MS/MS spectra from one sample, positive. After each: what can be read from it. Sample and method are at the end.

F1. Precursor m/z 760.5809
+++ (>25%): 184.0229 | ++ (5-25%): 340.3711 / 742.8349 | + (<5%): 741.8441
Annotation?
Ion formula C42H83NO8P+; adduct and structure open. Likely class: Glycerophospholipids. A better scan would help confirm this. Confidence 0.91. RT = 4370 s.
Peak formulas, by exact mass: 184.0229 C7H6NO5+

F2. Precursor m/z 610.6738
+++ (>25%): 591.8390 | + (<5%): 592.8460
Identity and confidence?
Reads as inorganic or metal-containing ion. A better scan would help confirm this. Confidence 0.78. RT = 4299 s

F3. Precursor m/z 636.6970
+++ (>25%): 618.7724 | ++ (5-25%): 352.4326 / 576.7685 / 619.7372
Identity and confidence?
Reads as inorganic or metal-containing ion. Confidence 0.65. RT = 4325 s

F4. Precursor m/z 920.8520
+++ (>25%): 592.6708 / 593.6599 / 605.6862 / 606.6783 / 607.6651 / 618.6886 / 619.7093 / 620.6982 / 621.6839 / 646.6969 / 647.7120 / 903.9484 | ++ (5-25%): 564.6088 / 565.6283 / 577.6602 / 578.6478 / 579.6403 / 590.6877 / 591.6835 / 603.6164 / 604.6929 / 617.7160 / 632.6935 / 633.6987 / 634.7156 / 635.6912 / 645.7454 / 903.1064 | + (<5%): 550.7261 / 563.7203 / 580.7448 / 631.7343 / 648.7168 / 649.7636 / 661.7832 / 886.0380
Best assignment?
Ion formula C58H112NO6+; adduct and structure open. What was isolated is the M+2 isotope of that ion. RT = 4338 s

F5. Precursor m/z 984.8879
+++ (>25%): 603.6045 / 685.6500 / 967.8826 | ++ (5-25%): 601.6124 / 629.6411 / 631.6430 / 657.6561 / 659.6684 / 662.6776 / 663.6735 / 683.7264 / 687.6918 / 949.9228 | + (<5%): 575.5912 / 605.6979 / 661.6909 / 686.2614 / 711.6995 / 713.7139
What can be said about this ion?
Best ion formula, uncertain: C63H118NO6+. RT = 4358 s.
Peak formulas, by exact mass: 713.7139 C49H93O2+ | 711.6995 C49H91O2+ | 685.6500 C46H85O3+ | 662.6776 C44H88NO2+ | 659.6684 C45H87O2+ | 657.6561 C45H85O2+ | 603.6045 C41H79O2+

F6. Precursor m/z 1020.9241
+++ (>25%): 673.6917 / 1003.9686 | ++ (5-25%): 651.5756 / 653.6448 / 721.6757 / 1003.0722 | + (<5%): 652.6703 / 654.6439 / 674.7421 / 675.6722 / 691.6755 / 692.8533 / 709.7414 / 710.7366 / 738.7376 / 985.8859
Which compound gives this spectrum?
Best ion formula, uncertain: C67H122NO5+. A better scan would help confirm this. RT = 4410 s

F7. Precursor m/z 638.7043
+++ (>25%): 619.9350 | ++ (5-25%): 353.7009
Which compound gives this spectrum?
Reads as inorganic or metal-containing ion. Confidence 0.80. RT = 4335 s

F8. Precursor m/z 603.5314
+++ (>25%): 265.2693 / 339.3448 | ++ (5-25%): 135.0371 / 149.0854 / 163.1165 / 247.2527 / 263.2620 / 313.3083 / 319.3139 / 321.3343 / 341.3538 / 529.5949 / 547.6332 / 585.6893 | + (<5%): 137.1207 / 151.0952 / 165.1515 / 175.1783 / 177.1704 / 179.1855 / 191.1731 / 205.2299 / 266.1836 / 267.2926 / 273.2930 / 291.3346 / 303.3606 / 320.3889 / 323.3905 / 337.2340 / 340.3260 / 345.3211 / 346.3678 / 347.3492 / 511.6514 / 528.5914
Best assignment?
Best ion formula, uncertain: C39H71O4+. RT = 4293 s

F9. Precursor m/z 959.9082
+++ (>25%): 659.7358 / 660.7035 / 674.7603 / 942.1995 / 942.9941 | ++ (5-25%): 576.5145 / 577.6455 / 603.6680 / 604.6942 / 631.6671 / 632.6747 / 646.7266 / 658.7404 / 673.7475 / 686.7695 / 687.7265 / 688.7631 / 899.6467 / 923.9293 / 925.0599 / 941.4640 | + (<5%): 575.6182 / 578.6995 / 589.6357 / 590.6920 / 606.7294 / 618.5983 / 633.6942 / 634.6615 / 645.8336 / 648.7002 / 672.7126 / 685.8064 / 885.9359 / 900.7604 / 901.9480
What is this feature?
Best ion formula, uncertain: C61H119N2O5+. Another ion of the same compound would help confirm this. RT = 4426 s

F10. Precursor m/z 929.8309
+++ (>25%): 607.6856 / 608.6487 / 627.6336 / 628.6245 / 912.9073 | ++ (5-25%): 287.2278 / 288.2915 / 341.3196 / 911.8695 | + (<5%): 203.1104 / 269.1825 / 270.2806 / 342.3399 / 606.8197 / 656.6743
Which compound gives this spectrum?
Best ion formula, uncertain: C59H110NO6+. What was isolated is the M+1 isotope of that ion. RT = 4321 s

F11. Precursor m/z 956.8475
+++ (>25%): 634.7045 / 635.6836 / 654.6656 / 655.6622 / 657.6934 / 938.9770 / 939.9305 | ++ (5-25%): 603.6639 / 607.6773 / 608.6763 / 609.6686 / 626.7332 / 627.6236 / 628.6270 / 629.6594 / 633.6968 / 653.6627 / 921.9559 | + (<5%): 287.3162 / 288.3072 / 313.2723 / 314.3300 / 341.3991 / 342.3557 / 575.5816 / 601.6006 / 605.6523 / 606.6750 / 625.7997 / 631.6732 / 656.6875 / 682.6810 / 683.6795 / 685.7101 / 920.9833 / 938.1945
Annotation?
Best ion formula, uncertain: C61H112NO6+. What was isolated is the M+2 isotope of that ion. RT = 4315 s

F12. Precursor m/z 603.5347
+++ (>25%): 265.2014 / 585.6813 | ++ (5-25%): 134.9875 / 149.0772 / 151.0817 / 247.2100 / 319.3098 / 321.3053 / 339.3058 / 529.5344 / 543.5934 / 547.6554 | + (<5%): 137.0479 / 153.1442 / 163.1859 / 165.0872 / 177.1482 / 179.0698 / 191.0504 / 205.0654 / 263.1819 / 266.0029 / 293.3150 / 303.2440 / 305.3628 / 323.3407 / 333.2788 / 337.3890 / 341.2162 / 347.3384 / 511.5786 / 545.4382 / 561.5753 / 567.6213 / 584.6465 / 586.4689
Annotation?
Ion formula C39H71O4+; adduct and structure open. A better scan would help confirm this. Much of the strong signal is not assigned to this ion. RT = 4374 s

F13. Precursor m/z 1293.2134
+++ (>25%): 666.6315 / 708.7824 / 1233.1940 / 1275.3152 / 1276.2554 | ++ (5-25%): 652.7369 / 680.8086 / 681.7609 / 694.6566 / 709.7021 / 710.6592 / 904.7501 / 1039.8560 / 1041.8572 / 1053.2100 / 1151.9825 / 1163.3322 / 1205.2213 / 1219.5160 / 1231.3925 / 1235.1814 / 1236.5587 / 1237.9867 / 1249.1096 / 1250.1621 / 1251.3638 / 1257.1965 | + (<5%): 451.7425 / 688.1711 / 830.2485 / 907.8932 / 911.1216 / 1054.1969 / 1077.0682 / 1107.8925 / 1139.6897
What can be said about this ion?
Precursor loses 2 H2O to 1257.1965, C2H4O2 to 1233.1940. Formula: undetermined. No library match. RT = 4405 s

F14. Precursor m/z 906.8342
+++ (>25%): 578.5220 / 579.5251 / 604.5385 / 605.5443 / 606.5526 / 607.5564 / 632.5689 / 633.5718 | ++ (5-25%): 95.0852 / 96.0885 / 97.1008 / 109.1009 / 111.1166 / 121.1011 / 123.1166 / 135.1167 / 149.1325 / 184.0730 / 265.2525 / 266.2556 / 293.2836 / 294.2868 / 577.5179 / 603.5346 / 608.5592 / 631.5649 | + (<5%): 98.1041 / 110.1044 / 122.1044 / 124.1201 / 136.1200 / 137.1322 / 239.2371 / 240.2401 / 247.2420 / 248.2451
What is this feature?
Best ion formula, uncertain: C57H110NO6+. What was isolated is the M+2 isotope of that ion. RT = 4309 s

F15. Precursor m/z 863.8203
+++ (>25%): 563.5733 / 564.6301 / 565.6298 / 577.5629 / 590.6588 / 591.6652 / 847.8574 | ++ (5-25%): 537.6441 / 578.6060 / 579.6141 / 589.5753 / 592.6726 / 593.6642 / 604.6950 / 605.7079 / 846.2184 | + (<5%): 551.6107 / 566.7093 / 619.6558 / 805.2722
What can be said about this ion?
Best ion formula, uncertain: C55H108NO5+. What was isolated is the M+1 isotope of that ion. Confidence 0.61. RT = 4348 s

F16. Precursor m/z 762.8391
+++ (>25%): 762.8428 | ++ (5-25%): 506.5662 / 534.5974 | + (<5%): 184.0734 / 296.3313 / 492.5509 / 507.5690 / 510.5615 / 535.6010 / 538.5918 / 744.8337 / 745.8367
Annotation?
[M]+ of C52H108NO; a weak lead is hexadecyl-hydroxy-dioctadecylazanium, CCCCCCCCCCCCCCCCCC[N+](O)(CCCCCCCCCCCCCCCC)CCCCCCCCCCCCCCCCCC or something close to it. Confidence 0.69. RT = 4319 s.
Ranked candidates for C52H108NO [M]+: hexadecyl-hydroxy-dioctadecylazanium, CCCCCCCCCCCCCCCCCC[N+](O)(CCCCCCCCCCCCCCCC)CCCCCCCCCCCCCCCCCC (69%) | other (31%)
Peak formulas, by exact mass: 762.8428 C52H108NO+ (precursor) | 744.8337 C52H106N+ | 538.5918 C36H76NO+ | 534.5974 C37H76N+ | 510.5615 C34H72NO+ | 506.5662 C35H72N+ | 492.5509 C34H70N+ | 296.3313 C20H42N+

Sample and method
Species: Homo sapiens
MS platform: LTQ Orbitrap Velos
Material: Calu-3 2B4 cells
Treatment: MERS-CoV delta16 mutant infection
Method: lipidomics, positive mode
Time: 18 hours
Title: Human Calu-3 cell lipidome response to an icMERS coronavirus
